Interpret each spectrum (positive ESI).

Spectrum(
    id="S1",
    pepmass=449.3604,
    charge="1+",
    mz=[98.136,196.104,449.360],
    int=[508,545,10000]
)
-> Ion formula probably C26H50NaO4+. This ion alone may not settle the call. Observed at 1902 s.

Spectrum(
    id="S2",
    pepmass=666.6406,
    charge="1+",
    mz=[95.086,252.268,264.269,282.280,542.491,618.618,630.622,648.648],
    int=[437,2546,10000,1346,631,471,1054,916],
    annotation=["C7H11+","C17H34N+","C18H34N+","","","C41H80NO2+ (loss of CH4O2)","",""]
)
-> Tentatively the lipid Cer 42:1;O3 (C42H83NO4, [M+H]+). Estimated probability 0.59. Observed at 2056 s.

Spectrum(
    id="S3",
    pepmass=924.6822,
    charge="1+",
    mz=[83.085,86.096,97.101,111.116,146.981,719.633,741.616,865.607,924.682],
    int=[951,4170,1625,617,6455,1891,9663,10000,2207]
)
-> Precursor loses C3H9N to 865.607. Low-mass fragments fit 111.116 C8H15+, 97.101 C7H13+, 86.096 C5H12N+, 83.085 C6H11+. Commonly read as 86.096 (leucine or isoleucine immonium), though other structures fit. Formula: undetermined. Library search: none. Observed at 1863 s.

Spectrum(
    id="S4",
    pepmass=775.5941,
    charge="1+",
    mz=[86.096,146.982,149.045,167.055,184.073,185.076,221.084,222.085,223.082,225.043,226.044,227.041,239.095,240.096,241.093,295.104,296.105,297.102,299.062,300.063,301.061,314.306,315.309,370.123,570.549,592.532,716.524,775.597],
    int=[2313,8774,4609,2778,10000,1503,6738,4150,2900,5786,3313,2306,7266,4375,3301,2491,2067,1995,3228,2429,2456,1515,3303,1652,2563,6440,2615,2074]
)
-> Low-mass fragments fit 86.096 C5H12N+. Formula: undetermined. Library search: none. Observed at 1940 s.

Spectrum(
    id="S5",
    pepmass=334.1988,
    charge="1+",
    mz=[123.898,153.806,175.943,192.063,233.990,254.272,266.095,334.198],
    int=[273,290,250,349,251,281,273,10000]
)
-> Ion formula probably C17H29NNaO4+. This ion alone may not settle the call. Observed at 2153 s.

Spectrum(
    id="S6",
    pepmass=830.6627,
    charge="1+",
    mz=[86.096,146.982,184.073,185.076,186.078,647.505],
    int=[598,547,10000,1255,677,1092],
    annotation=["","","C5H15NO4P+","","",""]
)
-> Ion formula probably C47H93NO8P+. This scan alone may not settle the call. Estimated probability 0.72. Observed at 1896 s.

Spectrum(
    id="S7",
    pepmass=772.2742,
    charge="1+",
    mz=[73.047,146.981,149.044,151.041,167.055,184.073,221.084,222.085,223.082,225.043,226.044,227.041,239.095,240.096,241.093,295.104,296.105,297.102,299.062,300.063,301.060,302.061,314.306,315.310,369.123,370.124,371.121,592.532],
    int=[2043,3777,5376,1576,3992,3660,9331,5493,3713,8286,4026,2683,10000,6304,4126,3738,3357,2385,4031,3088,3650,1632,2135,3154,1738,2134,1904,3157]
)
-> Low-mass fragments fit 149.044 C5H9O5+. Formula: undetermined. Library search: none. Observed at 1929 s.

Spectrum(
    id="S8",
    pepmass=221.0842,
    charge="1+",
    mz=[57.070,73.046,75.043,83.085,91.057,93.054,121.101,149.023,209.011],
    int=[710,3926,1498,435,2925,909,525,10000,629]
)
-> Low-mass fragments fit 93.054 C3H9O3+, 57.070 C4H9+. Formula: undetermined. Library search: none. Observed at 2200 s.

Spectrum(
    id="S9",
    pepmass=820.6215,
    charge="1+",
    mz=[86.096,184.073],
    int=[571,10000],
    annotation=["C5H12N+","C5H15NO4P+"]
)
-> C48H87NO7P+; most likely C48H86NO7P as [M+H]+. No structure assigned. Class: Glycerophospholipids. Estimated probability 0.85. Observed at 1919 s.

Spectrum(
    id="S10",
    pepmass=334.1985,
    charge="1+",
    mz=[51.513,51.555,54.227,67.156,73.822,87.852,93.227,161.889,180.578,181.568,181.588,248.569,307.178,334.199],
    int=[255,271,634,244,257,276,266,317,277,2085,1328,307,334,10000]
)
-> Ion formula probably C17H29NNaO4+. This ion alone may not settle the call. Observed at 2165 s.

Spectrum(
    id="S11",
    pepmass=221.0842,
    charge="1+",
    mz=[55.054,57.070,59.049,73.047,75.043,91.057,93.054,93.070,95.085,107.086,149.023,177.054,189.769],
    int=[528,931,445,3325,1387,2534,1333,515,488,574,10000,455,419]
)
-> Low-mass fragments fit 107.086 C8H11+, 93.070 C7H9+, 93.054 C3H9O3+, 75.043 C3H7O2+, 57.070 C4H9+, 55.054 C4H7+. Formula: undetermined. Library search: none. Observed at 2303 s.

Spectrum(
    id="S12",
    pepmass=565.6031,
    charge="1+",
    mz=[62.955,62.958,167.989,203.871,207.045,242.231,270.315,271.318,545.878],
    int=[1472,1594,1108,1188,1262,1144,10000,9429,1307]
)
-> Ion formula probably C37H77N2O+. Some main peaks are unassigned, so the spectrum may be mixed. Observed at 2071 s.

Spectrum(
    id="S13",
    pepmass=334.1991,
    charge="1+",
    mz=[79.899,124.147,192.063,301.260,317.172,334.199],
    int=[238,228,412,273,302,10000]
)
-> Ion formula probably C17H29NNaO4+. Observed at 2288 s.

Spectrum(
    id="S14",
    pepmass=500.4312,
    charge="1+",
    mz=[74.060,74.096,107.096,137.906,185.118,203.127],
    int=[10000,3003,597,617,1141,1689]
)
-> Formula candidates: C29H58NO5+, score 0.80. Under C29H58NO5+: fragments: 203.127 C10H19O4+, 185.118 C10H17O3+, 74.096 C4H12N+, 74.060 C3H8NO+. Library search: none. Observed at 2201 s.

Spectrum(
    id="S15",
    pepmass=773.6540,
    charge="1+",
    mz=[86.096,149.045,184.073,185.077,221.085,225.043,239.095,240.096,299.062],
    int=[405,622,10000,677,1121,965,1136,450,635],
    annotation=["C5H12N+","","C5H15NO4P+","","","","","",""]
)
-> Probably SM 39:1;O2, C44H89N2O6P, as [M+H]+. Estimated probability 0.89. Observed at 1945 s.

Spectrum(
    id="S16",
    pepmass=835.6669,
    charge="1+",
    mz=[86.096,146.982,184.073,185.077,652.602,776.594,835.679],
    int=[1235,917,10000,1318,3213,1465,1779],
    annotation=["C5H12N+","C2H5NaO4P+","","","C44H78NO2+","",""]
)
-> Ion formula probably C47H93N2NaO6P+. Estimated probability 0.60. Observed at 2027 s.

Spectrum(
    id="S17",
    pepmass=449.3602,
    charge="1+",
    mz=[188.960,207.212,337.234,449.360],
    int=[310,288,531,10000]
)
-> Ion formula probably C26H50NaO4+. Observed at 2116 s.

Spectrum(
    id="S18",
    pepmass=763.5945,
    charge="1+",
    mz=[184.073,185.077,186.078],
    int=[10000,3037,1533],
    annotation=["C5H15NO4P+","",""]
)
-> Ion formula probably C41H84N2O8P+. Estimated probability 0.68. Observed at 2053 s.

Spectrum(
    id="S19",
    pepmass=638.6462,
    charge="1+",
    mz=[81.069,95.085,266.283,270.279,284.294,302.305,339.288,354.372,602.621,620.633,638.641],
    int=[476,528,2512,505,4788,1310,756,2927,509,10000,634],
    annotation=["C6H9+","C7H11+","C18H36N+","C17H36NO+","C18H38NO+","C18H40NO2+","C21H39O3+","C23H48NO+","C41H80NO+ (loss of 2 H2O)","C41H82NO2+ (loss of H2O)","precursor"]
)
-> Probably Cer 41:0;O2, C41H83NO3, as [M+H]+. Estimated probability 0.81. Observed at 2089 s.

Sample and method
Sample origin: Homo sapiens
Mass spectrometer: Orbitrap Eclipse
This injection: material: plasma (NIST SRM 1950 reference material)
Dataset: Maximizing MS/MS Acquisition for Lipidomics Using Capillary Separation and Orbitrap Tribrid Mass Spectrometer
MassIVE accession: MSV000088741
